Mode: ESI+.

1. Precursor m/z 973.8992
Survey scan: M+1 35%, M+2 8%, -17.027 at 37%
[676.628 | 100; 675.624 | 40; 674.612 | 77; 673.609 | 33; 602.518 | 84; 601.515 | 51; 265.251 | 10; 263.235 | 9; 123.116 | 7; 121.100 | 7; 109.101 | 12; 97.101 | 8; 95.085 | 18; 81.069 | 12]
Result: Composition C62H118NO6+; not identified further. The selected precursor is its M+1 isotope peak. Eluted at 15.8 min. CE 27.

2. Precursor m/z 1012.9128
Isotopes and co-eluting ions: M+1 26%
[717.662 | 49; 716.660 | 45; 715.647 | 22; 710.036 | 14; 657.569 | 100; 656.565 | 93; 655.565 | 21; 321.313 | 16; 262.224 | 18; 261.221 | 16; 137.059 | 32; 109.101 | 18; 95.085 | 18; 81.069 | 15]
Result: Composition C65H122NO6+; not identified further. Class: Glycerolipids. This scan alone may not settle the call. Eluted at 15.8 min. CE 27.
Fragment ions: 81.069 = C6H9+; 95.085 = C7H11+; 109.101 = C8H13+; 137.059 = C8H9O2+; 261.221 = C18H29O+; 321.313 = C22H41O+; 655.565 = C43H75O4+; 656.565 = C42H74NO4+

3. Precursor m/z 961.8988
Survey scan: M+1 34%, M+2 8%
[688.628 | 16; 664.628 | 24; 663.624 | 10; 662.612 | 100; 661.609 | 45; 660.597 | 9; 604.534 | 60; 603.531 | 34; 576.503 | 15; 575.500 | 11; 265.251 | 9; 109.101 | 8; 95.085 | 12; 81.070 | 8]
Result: Composition C61H118NO6+; not identified further. The selected precursor is its M+1 isotope peak. Eluted at 15.9 min. CE 27.

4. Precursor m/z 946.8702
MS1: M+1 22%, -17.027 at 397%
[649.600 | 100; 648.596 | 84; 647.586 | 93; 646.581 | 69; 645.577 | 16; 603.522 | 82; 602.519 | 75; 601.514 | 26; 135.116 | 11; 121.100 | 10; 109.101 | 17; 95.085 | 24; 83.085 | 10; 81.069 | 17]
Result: Composition C60H114NO6+; not identified further. Class: Glycerolipids. The selected precursor is its M+2 isotope peak. Eluted at 15.6 min. CE 27.

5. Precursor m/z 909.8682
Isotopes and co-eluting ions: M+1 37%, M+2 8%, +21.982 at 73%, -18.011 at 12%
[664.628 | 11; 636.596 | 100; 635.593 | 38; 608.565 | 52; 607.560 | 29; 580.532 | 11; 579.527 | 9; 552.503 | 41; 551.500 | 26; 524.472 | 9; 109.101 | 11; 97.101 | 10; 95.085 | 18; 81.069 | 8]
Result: Tentative composition C56H113N2O6+. This ion alone may not settle the call. Eluted at 16.0 min. CE 27.
Fragment ions: 81.069 = C6H9+; 95.085 = C7H11+; 97.101 = C7H13+; 109.101 = C8H13+; 551.500 = C35H67O4+; 579.527 = C37H71O4+; 580.532 = C36H70NO4+; 607.560 = C39H75O4+; 608.565 = C38H74NO4+; 635.593 = C41H79O4+; 636.596 = C40H78NO4+; 664.628 = C42H82NO4+

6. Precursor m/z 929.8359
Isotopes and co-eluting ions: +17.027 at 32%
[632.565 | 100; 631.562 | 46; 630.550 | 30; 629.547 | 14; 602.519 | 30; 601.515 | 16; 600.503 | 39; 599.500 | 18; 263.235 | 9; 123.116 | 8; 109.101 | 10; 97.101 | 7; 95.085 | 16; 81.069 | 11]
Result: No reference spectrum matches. No confident formula. Fragments with one fitting formula: 97.101 C7H13+. Eluted at 15.6 min. CE 27.

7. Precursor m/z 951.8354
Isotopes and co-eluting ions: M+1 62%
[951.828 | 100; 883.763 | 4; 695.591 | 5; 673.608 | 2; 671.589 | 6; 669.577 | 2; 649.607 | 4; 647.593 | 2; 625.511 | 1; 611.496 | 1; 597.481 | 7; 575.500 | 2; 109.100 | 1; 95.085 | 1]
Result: Tentative composition C60H112NaO6+. Eluted at 15.9 min. CE 27.
Fragment ions: 95.085 = C7H11+; 597.481 = C37H66NaO4+; 611.496 = C38H68NaO4+; 625.511 = C39H70NaO4+; 695.591 = C44H80NaO4+; 883.763 = C55H104NaO6+ (loss of C5H8); 951.828 = C60H112NaO6+ precursor

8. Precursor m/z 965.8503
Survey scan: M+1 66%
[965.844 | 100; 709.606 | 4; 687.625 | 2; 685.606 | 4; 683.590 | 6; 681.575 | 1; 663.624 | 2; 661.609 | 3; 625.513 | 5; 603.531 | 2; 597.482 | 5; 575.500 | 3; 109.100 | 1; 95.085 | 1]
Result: Tentative composition C61H114NaO6+. Eluted at 16.0 min. CE 27.
Fragment ions: 95.085 = C7H11+; 109.100 = C8H13+; 597.482 = C37H66NaO4+; 625.513 = C39H70NaO4+; 681.575 = C43H78NaO4+; 709.606 = C45H82NaO4+; 965.844 = C61H114NaO6+ precursor

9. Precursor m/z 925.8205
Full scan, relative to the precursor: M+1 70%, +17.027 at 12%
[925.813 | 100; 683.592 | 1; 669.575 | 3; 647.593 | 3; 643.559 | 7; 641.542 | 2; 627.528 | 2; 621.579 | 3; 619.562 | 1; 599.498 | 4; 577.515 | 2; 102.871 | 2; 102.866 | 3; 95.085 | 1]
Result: Tentative composition C58H110NaO6+. Eluted at 15.9 min. CE 27.
Fragment ions: 95.085 = C7H11+; 599.498 = C37H68NaO4+; 627.528 = C39H72NaO4+; 641.542 = C40H74NaO4+; 669.575 = C42H78NaO4+; 683.592 = C43H80NaO4+; 925.813 = C58H110NaO6+ precursor

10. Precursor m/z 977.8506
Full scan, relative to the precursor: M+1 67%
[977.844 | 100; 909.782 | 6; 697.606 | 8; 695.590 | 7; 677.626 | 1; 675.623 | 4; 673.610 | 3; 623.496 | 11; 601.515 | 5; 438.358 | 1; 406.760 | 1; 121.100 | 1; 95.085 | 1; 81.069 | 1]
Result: Tentative composition C62H114NaO6+. Eluted at 15.9 min. CE 27.
Fragment ions: 81.069 = C6H9+; 95.085 = C7H11+; 623.496 = C39H68NaO4+; 909.782 = C57H106NaO6+ (loss of C5H8); 977.844 = C62H114NaO6+ precursor

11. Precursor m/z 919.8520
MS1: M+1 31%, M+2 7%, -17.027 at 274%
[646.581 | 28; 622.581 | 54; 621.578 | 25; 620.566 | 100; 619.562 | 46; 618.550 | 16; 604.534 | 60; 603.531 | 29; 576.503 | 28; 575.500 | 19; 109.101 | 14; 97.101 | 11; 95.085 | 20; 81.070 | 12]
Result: Composition C58H112NO6+; not identified further. Class: Glycerolipids. The selected precursor is its M+1 isotope peak. Eluted at 15.6 min. CE 27.

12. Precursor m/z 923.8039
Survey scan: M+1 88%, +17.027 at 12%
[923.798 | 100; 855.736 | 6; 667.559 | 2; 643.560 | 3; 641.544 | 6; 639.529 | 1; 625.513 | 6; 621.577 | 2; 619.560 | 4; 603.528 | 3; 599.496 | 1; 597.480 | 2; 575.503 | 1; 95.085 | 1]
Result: Tentative composition C58H108NaO6+. Eluted at 15.6 min. CE 27.
Fragment ions: 95.085 = C7H11+; 597.480 = C37H66NaO4+; 625.513 = C39H70NaO4+; 639.529 = C40H72NaO4+; 667.559 = C42H76NaO4+; 855.736 = C53H100NaO6+ (loss of C5H8); 923.798 = C58H108NaO6+ precursor

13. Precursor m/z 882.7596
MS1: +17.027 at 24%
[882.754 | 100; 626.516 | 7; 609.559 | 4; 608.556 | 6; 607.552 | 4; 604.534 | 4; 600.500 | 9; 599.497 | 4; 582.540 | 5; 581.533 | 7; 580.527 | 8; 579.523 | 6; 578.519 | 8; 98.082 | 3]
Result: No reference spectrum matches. No confident formula. Eluted at 15.5 min. CE 27.

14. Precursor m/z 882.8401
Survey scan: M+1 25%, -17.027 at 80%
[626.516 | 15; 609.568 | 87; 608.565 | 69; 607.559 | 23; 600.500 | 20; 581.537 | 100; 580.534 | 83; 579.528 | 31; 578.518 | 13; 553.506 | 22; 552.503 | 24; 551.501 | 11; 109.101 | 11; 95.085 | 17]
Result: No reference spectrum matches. No confident formula. Eluted at 15.7 min. CE 27.

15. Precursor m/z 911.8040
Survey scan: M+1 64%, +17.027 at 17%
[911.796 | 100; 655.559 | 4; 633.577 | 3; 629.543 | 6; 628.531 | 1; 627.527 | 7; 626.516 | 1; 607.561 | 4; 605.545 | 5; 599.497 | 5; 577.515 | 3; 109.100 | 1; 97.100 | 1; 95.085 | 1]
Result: C57H108NaO6+; most likely C57H108O6 as [M+Na]+. No structure assigned. Class: Glycerolipids. Eluted at 15.8 min. CE 27.
Fragment ions: 95.085 = C7H11+; 97.100 = C7H13+; 109.100 = C8H13+; 599.497 = C37H68NaO4+; 627.527 = C39H72NaO4+; 655.559 = C41H76NaO4+; 911.796 = C57H108NaO6+ precursor

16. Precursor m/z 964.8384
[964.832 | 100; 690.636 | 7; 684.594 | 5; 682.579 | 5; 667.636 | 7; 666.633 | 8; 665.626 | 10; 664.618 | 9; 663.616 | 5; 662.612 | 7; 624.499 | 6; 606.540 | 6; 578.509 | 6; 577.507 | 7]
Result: Tentative composition C61H112NaO6+. Eluted at 16.0 min. CE 27.

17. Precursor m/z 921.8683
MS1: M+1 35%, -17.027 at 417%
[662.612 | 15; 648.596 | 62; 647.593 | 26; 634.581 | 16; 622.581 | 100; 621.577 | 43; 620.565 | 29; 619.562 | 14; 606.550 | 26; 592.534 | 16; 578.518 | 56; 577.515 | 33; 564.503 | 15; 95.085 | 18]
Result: Tentative composition C57H113N2O6+. This ion alone may not settle the call. Eluted at 15.8 min. CE 27.
Fragment ions: 95.085 = C7H11+; 620.565 = C39H74NO4+; 621.577 = C40H77O4+; 622.581 = C39H76NO4+; 648.596 = C41H78NO4+; 662.612 = C42H80NO4+

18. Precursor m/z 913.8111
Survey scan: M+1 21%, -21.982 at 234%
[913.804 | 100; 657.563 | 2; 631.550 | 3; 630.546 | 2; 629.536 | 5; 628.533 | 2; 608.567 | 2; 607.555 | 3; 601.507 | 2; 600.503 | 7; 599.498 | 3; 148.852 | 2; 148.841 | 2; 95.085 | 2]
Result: Tentative composition C57H108NaO6+. Eluted at 15.7 min. CE 27.

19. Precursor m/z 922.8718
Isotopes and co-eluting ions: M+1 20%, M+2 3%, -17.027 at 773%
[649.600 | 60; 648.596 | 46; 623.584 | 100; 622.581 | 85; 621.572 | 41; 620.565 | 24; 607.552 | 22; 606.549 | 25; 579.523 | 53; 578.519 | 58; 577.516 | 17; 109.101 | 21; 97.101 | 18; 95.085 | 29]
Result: Composition C58H114NO6+; not identified further. Class: Glycerolipids. The selected precursor is its M+2 isotope peak. Eluted at 15.8 min. CE 27.

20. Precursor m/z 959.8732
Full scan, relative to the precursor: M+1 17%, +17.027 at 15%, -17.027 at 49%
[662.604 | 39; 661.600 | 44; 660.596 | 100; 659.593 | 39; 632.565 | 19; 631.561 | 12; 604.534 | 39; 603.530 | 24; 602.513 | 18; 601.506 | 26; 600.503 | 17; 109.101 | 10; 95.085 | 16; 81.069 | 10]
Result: Tentative composition C61H116NO6+. Class: Glycerolipids. The selected precursor is its M+1 isotope peak. Eluted at 15.6 min. CE 27.

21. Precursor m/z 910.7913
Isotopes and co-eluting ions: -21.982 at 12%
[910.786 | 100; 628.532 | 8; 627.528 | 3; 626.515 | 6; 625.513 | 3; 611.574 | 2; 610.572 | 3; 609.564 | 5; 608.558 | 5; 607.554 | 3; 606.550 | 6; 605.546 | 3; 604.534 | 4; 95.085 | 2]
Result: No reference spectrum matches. No confident formula. Eluted at 15.7 min. CE 27.

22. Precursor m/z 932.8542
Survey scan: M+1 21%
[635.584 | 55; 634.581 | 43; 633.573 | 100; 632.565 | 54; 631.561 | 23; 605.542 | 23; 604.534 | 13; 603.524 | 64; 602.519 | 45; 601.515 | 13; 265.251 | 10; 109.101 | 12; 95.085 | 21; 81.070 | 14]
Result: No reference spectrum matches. No confident formula. Eluted at 15.6 min. CE 27.

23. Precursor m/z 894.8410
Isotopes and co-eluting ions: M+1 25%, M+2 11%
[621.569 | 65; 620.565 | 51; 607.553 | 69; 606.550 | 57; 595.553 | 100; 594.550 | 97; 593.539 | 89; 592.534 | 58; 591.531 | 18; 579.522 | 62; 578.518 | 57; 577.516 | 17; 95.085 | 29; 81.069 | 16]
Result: Tentative composition C56H112NO6+. Eluted at 15.5 min. CE 27.
Fragment ions: 81.069 = C6H9+; 95.085 = C7H11+

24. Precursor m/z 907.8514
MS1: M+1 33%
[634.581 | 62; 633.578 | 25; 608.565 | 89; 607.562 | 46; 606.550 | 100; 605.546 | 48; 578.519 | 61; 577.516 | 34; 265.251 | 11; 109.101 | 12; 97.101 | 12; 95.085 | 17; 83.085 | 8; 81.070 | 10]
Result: Tentative composition C56H111N2O6+. This ion alone may not settle the call. Eluted at 15.8 min. CE 27.
Fragment ions: 81.070 = C6H9+; 83.085 = C6H11+; 95.085 = C7H11+; 97.101 = C7H13+; 109.101 = C8H13+; 265.251 = C18H33O+; 607.562 = C39H75O4+

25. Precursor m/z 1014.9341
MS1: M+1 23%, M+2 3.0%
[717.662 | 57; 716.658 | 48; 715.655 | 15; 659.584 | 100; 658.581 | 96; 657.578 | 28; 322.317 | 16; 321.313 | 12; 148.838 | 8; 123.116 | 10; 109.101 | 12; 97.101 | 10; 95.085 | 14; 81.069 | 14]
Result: Composition C65H122NO6+; not identified further. Class: Glycerolipids. The selected precursor is its M+2 isotope peak. Eluted at 16.0 min. CE 27.

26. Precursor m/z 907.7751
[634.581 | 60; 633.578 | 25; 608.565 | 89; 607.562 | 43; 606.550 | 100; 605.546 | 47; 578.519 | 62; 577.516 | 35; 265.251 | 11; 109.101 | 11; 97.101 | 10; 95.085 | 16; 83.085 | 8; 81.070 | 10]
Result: C57H104NaO6+; most likely C57H104O6 as [M+Na]+. No structure assigned. Class: Glycerolipids. This scan alone may not settle the call. The spectrum may be mixed. Eluted at 15.7 min. CE 27.
Fragment ions: 81.070 = C6H9+; 83.085 = C6H11+; 95.085 = C7H11+; 97.101 = C7H13+; 109.101 = C8H13+

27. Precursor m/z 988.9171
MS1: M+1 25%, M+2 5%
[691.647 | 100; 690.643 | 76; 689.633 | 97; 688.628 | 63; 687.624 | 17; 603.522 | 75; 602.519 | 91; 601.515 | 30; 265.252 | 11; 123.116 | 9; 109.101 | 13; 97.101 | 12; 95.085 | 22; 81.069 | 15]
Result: Tentative composition C63H120NO6+. Class: Glycerolipids. The selected precursor is its M+2 isotope peak. Eluted at 16.0 min. CE 27.

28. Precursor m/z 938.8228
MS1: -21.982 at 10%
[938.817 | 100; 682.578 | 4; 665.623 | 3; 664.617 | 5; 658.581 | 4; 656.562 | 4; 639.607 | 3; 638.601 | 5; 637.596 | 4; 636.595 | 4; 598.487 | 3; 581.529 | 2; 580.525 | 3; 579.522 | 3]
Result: Tentative composition C59H110NaO6+. Eluted at 16.0 min. CE 27.

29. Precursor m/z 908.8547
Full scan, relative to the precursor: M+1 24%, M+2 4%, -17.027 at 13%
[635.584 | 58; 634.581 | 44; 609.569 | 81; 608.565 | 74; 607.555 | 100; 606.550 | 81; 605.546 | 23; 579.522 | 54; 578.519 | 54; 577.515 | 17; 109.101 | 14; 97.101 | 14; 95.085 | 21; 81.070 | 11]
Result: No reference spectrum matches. No confident formula. Fragments with one fitting formula: 97.101 C7H13+. Eluted at 15.8 min. CE 27.

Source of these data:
Source: Helicoverpa armigera
Instrument: Thermo Fusion Tribrid Orbitrap
Sample: method: positive mode; treatment: artificial diet (control); material: whole larvae; medium: artificial diet; time: mid response (12-24 h); chromatography: Reversed phase; ACQUITY UPLC HSS T3 (100 x 2.1mm,1.8um)
Data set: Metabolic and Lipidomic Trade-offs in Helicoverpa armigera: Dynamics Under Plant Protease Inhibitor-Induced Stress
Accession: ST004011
